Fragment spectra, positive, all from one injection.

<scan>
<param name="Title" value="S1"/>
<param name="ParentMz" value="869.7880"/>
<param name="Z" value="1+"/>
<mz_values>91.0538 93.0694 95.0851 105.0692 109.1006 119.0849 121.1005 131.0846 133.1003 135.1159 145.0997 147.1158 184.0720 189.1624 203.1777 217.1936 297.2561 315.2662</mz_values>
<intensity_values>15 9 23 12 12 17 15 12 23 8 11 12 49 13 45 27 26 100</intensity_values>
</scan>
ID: By mass alone: 133.1003 C10H13+, 121.1005 C9H13+, 119.0849 C9H11+, 95.0851 C7H11+, 91.0538 C7H7+. Commonly read as 91.0538 (benzyl or tropylium), though other structures fit. No formula scored well. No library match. Elutes at 4305 s.

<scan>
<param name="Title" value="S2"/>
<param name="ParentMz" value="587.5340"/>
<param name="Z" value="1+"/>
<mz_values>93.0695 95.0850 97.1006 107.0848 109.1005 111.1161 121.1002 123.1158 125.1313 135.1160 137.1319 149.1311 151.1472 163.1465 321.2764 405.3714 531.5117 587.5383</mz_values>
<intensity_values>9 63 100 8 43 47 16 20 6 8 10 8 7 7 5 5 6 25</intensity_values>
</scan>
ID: By mass alone: 123.1158 C9H15+, 111.1161 C8H15+, 109.1005 C8H13+, 97.1006 C7H13+, 95.0850 C7H11+. Formula candidates: C39H71O3+ (score 0.88, explains 100%). If right, neutral C39H70O3, [M+H]+. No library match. Elutes at 4285 s.

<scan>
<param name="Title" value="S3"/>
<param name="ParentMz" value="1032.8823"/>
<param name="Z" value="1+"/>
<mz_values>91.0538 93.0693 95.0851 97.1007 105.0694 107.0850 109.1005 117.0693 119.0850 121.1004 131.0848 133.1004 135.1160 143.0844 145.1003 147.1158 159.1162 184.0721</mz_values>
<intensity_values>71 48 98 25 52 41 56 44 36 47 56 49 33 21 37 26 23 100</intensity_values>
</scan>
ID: By mass alone: 131.0848 C10H11+, 109.1005 C8H13+, 105.0694 C8H9+, 95.0851 C7H11+, 91.0538 C7H7+. Commonly read as 91.0538 (benzyl or tropylium), though other structures fit. No formula scored well. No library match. Elutes at 4297 s.

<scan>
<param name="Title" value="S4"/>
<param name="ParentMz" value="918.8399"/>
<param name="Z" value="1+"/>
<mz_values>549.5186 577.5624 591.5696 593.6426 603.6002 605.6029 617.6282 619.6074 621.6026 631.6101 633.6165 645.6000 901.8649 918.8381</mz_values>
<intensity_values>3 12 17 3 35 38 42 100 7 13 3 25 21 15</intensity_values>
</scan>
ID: Tentative composition C58H112NO6+. A better scan would help confirm this. Elutes at 4307 s.

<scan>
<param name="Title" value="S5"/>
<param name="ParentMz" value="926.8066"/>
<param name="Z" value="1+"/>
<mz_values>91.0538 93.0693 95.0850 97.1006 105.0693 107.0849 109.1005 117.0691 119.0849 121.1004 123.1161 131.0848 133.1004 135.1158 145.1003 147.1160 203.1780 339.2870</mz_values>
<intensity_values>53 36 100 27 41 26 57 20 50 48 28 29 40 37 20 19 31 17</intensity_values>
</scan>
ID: Tentative composition C59H108NO6+. Elutes at 4351 s.

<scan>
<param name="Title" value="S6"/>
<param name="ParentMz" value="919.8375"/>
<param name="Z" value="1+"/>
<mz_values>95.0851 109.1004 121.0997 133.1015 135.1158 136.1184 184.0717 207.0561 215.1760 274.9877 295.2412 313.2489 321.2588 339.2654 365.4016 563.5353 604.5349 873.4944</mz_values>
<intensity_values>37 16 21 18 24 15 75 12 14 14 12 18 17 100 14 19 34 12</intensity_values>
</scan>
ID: By mass alone: 135.1158 C10H15+, 121.0997 C9H13+, 109.1004 C8H13+, 95.0851 C7H11+. No formula scored well. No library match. Elutes at 4287 s.

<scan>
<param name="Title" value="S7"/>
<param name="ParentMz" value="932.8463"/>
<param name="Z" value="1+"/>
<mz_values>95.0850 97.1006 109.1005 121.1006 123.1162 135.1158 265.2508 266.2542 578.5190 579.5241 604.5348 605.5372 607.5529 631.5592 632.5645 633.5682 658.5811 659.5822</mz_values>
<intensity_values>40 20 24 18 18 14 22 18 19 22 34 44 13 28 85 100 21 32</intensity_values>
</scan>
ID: By mass alone: 123.1162 C9H15+, 121.1006 C9H13+, 109.1005 C8H13+, 97.1006 C7H13+, 95.0850 C7H11+. No formula scored well. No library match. Elutes at 4289 s.

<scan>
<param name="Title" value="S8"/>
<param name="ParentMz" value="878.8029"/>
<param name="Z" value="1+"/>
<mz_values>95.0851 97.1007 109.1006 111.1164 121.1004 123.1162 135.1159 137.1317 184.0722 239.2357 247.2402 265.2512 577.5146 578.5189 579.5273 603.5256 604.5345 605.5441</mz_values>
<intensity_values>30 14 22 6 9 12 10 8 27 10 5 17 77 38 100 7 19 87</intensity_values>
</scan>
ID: Tentative composition C55H106NO6+. What was isolated is the M+2 isotope of that ion. Estimated probability 0.70. Elutes at 4366 s.

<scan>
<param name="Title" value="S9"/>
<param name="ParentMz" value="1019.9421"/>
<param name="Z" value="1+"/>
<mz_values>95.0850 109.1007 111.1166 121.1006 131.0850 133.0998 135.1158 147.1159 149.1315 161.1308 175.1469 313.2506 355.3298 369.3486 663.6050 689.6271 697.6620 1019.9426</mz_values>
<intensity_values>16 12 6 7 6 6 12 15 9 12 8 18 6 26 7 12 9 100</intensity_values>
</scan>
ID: By mass alone: 161.1308 C12H17+, 147.1159 C11H15+, 135.1158 C10H15+, 109.1007 C8H13+, 95.0850 C7H11+. No formula scored well. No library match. Elutes at 4360 s.

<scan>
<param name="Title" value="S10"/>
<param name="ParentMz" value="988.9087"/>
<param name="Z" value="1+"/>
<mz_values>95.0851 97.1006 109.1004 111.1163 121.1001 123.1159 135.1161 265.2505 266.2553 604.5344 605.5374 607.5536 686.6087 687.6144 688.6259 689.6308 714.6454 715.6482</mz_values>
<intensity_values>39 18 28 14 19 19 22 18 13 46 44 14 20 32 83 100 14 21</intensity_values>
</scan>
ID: Tentative composition C63H120NO6+. What was isolated is the M+2 isotope of that ion. Estimated probability 0.82. Elutes at 4362 s.

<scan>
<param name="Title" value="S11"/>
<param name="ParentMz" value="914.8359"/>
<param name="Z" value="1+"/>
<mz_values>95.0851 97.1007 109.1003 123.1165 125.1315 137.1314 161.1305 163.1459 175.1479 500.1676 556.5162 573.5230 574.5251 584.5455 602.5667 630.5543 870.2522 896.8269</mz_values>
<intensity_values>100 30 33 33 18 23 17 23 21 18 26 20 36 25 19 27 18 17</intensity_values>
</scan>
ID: Precursor loses H2O to 896.8269. By mass alone: 137.1314 C10H17+, 123.1165 C9H15+, 109.1003 C8H13+, 97.1007 C7H13+, 95.0851 C7H11+. No formula scored well. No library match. Elutes at 4301 s.

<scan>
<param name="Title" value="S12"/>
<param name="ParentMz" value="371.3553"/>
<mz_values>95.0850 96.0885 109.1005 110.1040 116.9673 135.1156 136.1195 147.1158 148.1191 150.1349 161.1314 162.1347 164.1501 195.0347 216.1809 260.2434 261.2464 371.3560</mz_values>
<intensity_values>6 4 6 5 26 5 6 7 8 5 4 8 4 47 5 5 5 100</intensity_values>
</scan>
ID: By mass alone: 161.1314 C12H17+, 147.1158 C11H15+, 135.1156 C10H15+, 109.1005 C8H13+, 95.0850 C7H11+. No formula scored well. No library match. Elutes at 4354 s.

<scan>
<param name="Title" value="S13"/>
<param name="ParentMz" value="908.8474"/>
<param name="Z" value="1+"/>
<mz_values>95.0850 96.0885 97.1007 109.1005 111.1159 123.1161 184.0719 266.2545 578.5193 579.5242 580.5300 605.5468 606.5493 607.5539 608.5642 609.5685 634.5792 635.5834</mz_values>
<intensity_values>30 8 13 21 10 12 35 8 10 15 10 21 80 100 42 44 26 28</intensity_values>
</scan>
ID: By mass alone: 123.1161 C9H15+, 111.1159 C8H15+, 109.1005 C8H13+, 97.1007 C7H13+, 95.0850 C7H11+. No formula scored well. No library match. Elutes at 4326 s.

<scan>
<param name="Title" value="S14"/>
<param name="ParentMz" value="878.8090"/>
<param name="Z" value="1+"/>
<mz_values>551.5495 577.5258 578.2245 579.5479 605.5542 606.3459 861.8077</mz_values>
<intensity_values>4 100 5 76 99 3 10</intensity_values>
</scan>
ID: Tentative composition C55H108NO6+. Elutes at 4293 s.

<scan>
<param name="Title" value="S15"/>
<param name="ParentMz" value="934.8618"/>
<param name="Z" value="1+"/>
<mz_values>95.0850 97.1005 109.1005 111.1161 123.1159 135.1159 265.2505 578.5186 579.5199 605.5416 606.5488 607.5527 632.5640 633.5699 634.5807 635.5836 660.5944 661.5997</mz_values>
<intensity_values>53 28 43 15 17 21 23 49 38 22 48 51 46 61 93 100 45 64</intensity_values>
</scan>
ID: By mass alone: 135.1159 C10H15+, 123.1159 C9H15+, 109.1005 C8H13+, 97.1005 C7H13+, 95.0850 C7H11+. No formula scored well. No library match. Elutes at 4325 s.

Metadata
Organism or sample type: Mus musculus
Material: lung
Strain: C57BL/6J
Method: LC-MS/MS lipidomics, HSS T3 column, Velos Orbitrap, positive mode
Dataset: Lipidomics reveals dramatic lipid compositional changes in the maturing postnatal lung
